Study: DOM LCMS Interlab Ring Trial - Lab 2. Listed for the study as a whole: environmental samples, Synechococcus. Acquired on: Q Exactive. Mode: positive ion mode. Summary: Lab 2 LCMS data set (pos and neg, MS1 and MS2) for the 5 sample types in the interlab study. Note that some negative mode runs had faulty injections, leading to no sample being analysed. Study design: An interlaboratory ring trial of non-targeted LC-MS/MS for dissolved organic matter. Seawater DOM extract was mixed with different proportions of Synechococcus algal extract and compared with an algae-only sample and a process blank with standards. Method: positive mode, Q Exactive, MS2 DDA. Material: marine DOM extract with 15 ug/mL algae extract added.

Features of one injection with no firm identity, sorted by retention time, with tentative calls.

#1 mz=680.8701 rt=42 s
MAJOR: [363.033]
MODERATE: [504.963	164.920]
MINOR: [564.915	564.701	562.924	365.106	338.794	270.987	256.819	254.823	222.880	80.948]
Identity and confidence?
Reads as inorganic or metal-containing ion. Estimated probability 0.80.

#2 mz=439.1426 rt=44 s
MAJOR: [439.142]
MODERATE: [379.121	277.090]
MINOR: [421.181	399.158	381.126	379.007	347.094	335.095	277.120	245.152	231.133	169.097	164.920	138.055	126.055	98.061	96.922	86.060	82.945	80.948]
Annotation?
Ion C15H28NaO13+, likely [M+Na]+ of C15H28O13; structure open. Estimated probability 0.86.
Peaks: 277.090 = C9H18NaO8+ | 335.095 = C11H20NaO10+ | 347.094 = C12H20NaO10+ (loss of C3H8O3) | 379.121 = C13H24NaO11+ (loss of C2H4O2) | 439.142 = C15H28NaO13+ (precursor)

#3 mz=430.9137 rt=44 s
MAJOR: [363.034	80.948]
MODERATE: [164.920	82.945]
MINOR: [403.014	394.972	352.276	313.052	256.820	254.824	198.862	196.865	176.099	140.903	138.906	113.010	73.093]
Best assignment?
Reads as salt cluster ion (C6H6O12Na7+). A better scan would help confirm this. Estimated probability 0.82.

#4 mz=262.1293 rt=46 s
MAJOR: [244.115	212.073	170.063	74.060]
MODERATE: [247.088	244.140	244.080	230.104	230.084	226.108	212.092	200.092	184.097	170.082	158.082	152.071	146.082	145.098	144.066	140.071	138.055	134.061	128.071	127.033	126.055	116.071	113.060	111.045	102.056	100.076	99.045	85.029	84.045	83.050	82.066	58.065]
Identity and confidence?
Ion formula probably C11H20NO6+. Estimated probability 0.53.
Ranked candidates for C11H19NO6 [M+H]+: Mycosporine serinol, COC1=C(NC(CO)CO)CC(O)(CO)CC1=O: 14% | COC1OC(C)C(O)C(OC(C)=O)C1NC(C)=O: 8% | CC(=O)CC1OC(C(O)CO)C(O)C1NC(C)=O: 6% | COC1C(NC(C)=O)C(O)OC(C)C1OC(C)=O: 4% | other: 68%
Peaks: 58.065 = C3H8N+ | 74.060 = C3H8NO+ | 82.066 = C5H8N+ | 83.050 = C5H7O+ | 84.045 = C4H6NO+ | 85.029 = C4H5O2+ | 99.045 = C5H7O2+ | 100.076 = C5H10NO+ | 102.056 = C4H8NO2+ | 111.045 = C6H7O2+ | 113.060 = C6H9O2+ | 116.071 = C5H10NO2+ | 126.055 = C6H8NO2+ | 128.071 = C6H10NO2+ | 134.061 = C8H8NO+ | 138.055 = C7H8NO2+ | 140.071 = C7H10NO2+ | 144.066 = C6H10NO3+ | 146.082 = C6H12NO3+ | 152.071 = C8H10NO2+ | 158.082 = C7H12NO3+ | 170.082 = C8H12NO3+ (loss of C3H8O3) | 184.097 = C9H14NO3+ (loss of C2H6O3) | 200.092 = C9H14NO4+ (loss of C2H6O2) | 212.092 = C10H14NO4+ (loss of CH6O2) | 226.108 = C11H16NO4+ (loss of 2 H2O)

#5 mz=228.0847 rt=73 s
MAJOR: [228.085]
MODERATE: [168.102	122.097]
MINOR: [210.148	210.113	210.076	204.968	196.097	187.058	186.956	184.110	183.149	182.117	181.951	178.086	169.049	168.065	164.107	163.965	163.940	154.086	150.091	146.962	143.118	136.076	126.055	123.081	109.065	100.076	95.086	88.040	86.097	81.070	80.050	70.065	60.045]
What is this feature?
Ion C8H15NNaO5+, likely [M+Na]+ of C8H15NO5; structure open.

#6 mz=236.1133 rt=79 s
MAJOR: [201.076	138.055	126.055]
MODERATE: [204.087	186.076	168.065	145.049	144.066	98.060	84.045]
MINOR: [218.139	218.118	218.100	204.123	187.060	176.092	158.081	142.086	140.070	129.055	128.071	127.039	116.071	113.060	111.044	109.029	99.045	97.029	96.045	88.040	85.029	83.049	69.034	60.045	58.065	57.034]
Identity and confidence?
Ion C9H18NO6+, likely [M+H]+ of C9H17NO6; structure open. Class: Organooxygen compounds. Estimated probability 0.89.
Peaks: 57.034 = C3H5O+ | 58.065 = C3H8N+ | 60.045 = C2H6NO+ | 83.049 = C5H7O+ | 84.045 = C4H6NO+ | 96.045 = C5H6NO+ | 97.029 = C5H5O2+ | 98.060 = C5H8NO+ | 99.045 = C5H7O2+ | 109.029 = C6H5O2+ | 111.044 = C6H7O2+ | 113.060 = C6H9O2+ | 116.071 = C5H10NO2+ | 126.055 = C6H8NO2+ | 127.039 = C6H7O3+ | 138.055 = C7H8NO2+ (loss of C2H10O4) | 140.070 = C7H10NO2+ (loss of C2H8O4) | 144.066 = C6H10NO3+ (loss of C3H8O3) | 145.049 = C6H9O4+ (loss of C3H9NO2) | 168.065 = C8H10NO3+ (loss of CH8O3) | 176.092 = C7H14NO4+ (loss of C2H4O2) | 186.076 = C8H12NO4+ (loss of CH6O2) | 187.060 = C8H11O5+ (loss of CH7NO) | 201.076 = C9H13O5+ (loss of H2O + NH3) | 204.087 = C8H14NO5+ (loss of CH4O)

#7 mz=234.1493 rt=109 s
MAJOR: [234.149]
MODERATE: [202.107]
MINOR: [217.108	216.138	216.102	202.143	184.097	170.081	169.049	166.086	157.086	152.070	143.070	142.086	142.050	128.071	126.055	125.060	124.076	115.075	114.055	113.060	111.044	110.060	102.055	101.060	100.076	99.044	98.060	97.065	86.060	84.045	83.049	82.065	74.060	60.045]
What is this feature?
Ion formula probably C14H20NO2+. This ion alone may not settle the call. Estimated probability 0.59.
Peaks: 60.045 = C2H6NO+ | 74.060 = C3H8NO+ | 82.065 = C5H8N+ | 83.049 = C5H7O+ | 84.045 = C4H6NO+ | 86.060 = C4H8NO+ | 97.065 = C6H9O+ | 98.060 = C5H8NO+ | 99.044 = C5H7O2+ | 100.076 = C5H10NO+ | 101.060 = C5H9O2+ | 102.055 = C4H8NO2+ | 110.060 = C6H8NO+ | 111.044 = C6H7O2+ | 113.060 = C6H9O2+ | 114.055 = C5H8NO2+ | 115.075 = C6H11O2+ | 124.076 = C7H10NO+ | 125.060 = C7H9O2+ | 126.055 = C6H8NO2+ | 128.071 = C6H10NO2+ | 142.086 = C7H12NO2+ (loss of C7H8) | 152.070 = C8H10NO2+ (loss of C6H10) | 166.086 = C9H12NO2+ (loss of C5H8) | 216.138 = C14H18NO+ (loss of H2O) | 234.149 = C14H20NO2+ (precursor)

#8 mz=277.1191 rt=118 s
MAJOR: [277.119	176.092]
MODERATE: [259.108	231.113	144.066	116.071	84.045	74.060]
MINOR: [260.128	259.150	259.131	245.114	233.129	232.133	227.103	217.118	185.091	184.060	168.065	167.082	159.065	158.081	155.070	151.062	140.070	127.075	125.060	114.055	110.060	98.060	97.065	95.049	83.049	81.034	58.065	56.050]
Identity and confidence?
The ion is C14H17N2O4+. Estimated probability 0.99.
Peaks: 56.050 = C3H6N+ | 58.065 = C3H8N+ | 74.060 = C3H8NO+ | 84.045 = C4H6NO+ | 116.071 = C5H10NO2+ | 144.066 = C6H10NO3+ | 158.081 = C7H12NO3+ | 159.065 = C7H11O4+ | 168.065 = C8H10NO3+ | 184.060 = C8H10NO4+ (loss of C6H7N) | 227.103 = C10H15N2O4+ (loss of C4H2) | 231.113 = C13H15N2O2+ (loss of CH2O2) | 259.108 = C14H15N2O3+ (loss of H2O) | 277.119 = C14H17N2O4+ (precursor)

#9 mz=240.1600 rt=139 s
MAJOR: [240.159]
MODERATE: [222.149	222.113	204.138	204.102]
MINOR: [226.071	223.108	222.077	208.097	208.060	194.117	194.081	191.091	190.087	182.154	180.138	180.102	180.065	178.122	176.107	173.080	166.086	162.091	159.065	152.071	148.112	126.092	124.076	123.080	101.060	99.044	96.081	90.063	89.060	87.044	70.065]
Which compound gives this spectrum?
Ion C13H22NO3+, likely [M+H]+ of C13H21NO3; structure open. Estimated probability 0.78.
Peaks: 70.065 = C4H8N+ | 87.044 = C4H7O2+ | 96.081 = C6H10N+ | 99.044 = C5H7O2+ | 101.060 = C5H9O2+ | 124.076 = C7H10NO+ | 126.092 = C7H12NO+ | 148.112 = C10H14N+ (loss of C3H8O3) | 152.071 = C8H10NO2+ (loss of C5H12O) | 162.091 = C10H12NO+ (loss of C3H10O2) | 166.086 = C9H12NO2+ (loss of C4H10O) | 176.107 = C11H14NO+ (loss of C2H8O2) | 178.122 = C11H16NO+ (loss of C2H6O2) | 180.102 = C10H14NO2+ (loss of C3H8O) | 180.138 = C11H18NO+ (loss of C2H4O2) | 182.154 = C11H20NO+ (loss of C2H2O2) | 194.117 = C11H16NO2+ (loss of C2H6O) | 204.138 = C13H18NO+ (loss of 2 H2O) | 222.149 = C13H20NO2+ (loss of H2O) | 240.159 = C13H22NO3+ (precursor)

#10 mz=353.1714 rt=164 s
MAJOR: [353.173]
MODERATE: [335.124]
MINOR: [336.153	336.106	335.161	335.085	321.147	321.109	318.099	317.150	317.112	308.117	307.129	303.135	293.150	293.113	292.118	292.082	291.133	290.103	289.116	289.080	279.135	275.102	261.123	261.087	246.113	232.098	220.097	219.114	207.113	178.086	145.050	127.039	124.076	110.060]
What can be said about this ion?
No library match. No formula scored well. Neutral losses: H2O to 335.161, 2 H2O to 317.150, C2H6O to 307.129, C2H4O2 to 293.150. By mass alone: 145.050 C6H9O4+, 127.039 C6H7O3+, 124.076 C7H10NO+, 110.060 C6H8NO+.

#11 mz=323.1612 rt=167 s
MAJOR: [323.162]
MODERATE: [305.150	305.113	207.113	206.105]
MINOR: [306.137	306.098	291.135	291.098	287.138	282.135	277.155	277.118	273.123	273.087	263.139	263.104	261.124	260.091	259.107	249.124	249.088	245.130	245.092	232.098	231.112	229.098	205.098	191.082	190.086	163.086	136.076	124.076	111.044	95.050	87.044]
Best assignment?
Ion formula probably C16H23N2O5+. Estimated probability 0.88.
Peaks: 87.044 = C4H7O2+ | 95.050 = C6H7O+ | 111.044 = C6H7O2+ | 124.076 = C7H10NO+ | 136.076 = C8H10NO+ | 163.086 = C9H11N2O+ | 190.086 = C11H12NO2+ | 191.082 = C10H11N2O2+ | 205.098 = C11H13N2O2+ | 206.105 = C11H14N2O2+• | 207.113 = C11H15N2O2+ | 229.098 = C13H13N2O2+ (loss of C3H10O3) | 231.112 = C13H15N2O2+ (loss of C3H8O3) | 232.098 = C13H14NO3+ (loss of C3H9NO2) | 245.092 = C13H13N2O3+ (loss of C3H10O2) | 249.088 = C12H13N2O4+ (loss of C4H10O) | 249.124 = C13H17N2O3+ (loss of C3H6O2) | 260.091 = C14H14NO4+ (loss of C2H9NO) | 261.124 = C14H17N2O3+ (loss of C2H6O2) | 263.139 = C14H19N2O3+ (loss of C2H4O2) | 273.123 = C15H17N2O3+ (loss of CH6O2) | 277.118 = C14H17N2O4+ (loss of C2H6O) | 277.155 = C15H21N2O3+ (loss of CH2O2) | 282.135 = C14H20NO5+ (loss of C2H3N) | 287.138 = C16H19N2O3+ (loss of 2 H2O) | 291.135 = C15H19N2O4+ (loss of CH4O) | 305.150 = C16H21N2O4+ (loss of H2O) | 323.162 = C16H23N2O5+ (precursor)

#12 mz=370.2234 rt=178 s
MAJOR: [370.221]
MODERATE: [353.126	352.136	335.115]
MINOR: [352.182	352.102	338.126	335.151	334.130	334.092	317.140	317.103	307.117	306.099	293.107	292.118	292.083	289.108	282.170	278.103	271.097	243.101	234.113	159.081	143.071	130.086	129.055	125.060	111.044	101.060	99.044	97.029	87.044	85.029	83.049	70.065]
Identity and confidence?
Reads as metal adduct ion. Estimated probability 0.57.

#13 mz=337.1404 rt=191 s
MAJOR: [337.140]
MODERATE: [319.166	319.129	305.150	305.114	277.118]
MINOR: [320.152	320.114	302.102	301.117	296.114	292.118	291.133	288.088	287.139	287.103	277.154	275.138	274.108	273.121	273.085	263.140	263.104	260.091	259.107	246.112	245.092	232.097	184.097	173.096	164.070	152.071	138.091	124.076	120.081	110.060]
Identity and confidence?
Ion formula probably C16H21N2O6+. Estimated probability 0.81.
Peaks: 110.060 = C6H8NO+ | 120.081 = C8H10N+ | 124.076 = C7H10NO+ | 138.091 = C8H12NO+ | 152.071 = C8H10NO2+ | 164.070 = C9H10NO2+ | 173.096 = C12H13O+ | 184.097 = C9H14NO3+ | 232.097 = C13H14NO3+ | 245.092 = C13H13N2O3+ (loss of C3H8O3) | 246.112 = C14H16NO3+ (loss of C2H5NO3) | 260.091 = C14H14NO4+ (loss of C2H7NO2) | 263.140 = C14H19N2O3+ (loss of C2H2O3) | 273.121 = C12H19NO6+• | 274.108 = C15H16NO4+ (loss of CH5NO2) | 277.118 = C14H17N2O4+ (loss of C2H4O2) | 287.103 = C15H15N2O4+ (loss of CH6O2) | 288.088 = C15H14NO5+ (loss of CH7NO) | 292.118 = C15H18NO5+ (loss of CH3NO) | 296.114 = C14H18NO6+ (loss of C2H3N) | 302.102 = C16H16NO5+ (loss of H2O + NH3) | 305.114 = C15H17N2O5+ (loss of CH4O) | 319.129 = C16H19N2O5+ (loss of H2O) | 320.114 = C16H18NO6+ (loss of NH3) | 337.140 = C16H21N2O6+ (precursor)

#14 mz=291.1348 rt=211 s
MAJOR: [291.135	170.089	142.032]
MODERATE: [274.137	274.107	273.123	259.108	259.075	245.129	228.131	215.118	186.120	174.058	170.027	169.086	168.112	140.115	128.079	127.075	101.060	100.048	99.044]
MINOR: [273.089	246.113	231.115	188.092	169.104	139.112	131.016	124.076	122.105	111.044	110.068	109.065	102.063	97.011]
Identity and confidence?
Ion formula probably C15H19N2O4+. A better scan would help confirm this.

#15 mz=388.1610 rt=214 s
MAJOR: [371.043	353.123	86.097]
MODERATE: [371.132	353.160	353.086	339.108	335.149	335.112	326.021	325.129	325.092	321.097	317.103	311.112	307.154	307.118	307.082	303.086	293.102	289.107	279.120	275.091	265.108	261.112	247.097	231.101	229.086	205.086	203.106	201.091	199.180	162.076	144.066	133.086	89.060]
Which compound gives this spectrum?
The ion is C17H26NO9+. Class: Prenol lipids. Estimated probability 1.00.
Peaks: 89.060 = C4H9O2+ | 133.086 = C6H13O3+ | 162.076 = C6H12NO4+ | 201.091 = C13H13O2+ | 205.086 = C12H13O3+ | 229.086 = C14H13O3+ | 231.101 = C14H15O3+ | 247.097 = C14H15O4+ | 261.112 = C15H17O4+ | 265.108 = C14H17O5+ | 275.091 = C15H15O5+ | 289.107 = C16H17O5+ (loss of CH9NO4) | 293.102 = C15H17O6+ (loss of C2H9NO3) | 303.086 = C16H15O6+ (loss of CH11NO3) | 307.082 = C15H15O7+ (loss of C2H11NO2) | 307.118 = C16H19O6+ (loss of CH7NO3) | 311.112 = C15H19O7+ (loss of C2H7NO2) | 317.103 = C17H17O6+ (loss of H9NO3) | 321.097 = C16H17O7+ (loss of CH9NO2) | 325.092 = C15H17O8+ (loss of C2H9NO) | 325.129 = C16H21O7+ (loss of CH5NO2) | 335.112 = C17H19O7+ (loss of 2 H2O + NH3) | 339.108 = C16H19O8+ (loss of CH7NO) | 353.123 = C17H21O8+ (loss of H2O + NH3)

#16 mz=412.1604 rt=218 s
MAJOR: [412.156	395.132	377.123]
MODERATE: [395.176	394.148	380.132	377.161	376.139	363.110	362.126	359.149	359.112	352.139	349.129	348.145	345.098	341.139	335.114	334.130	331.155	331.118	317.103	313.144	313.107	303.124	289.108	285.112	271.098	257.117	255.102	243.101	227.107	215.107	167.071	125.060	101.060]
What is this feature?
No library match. No formula scored well. Neutral losses: H2O + NH3 to 377.123, 2 H2O to 376.139, C2H4O2 to 352.139, CH2O2 + H2O to 348.145. By mass alone: 167.071 C9H11O3+, 125.060 C7H9O2+, 101.060 C5H9O2+.
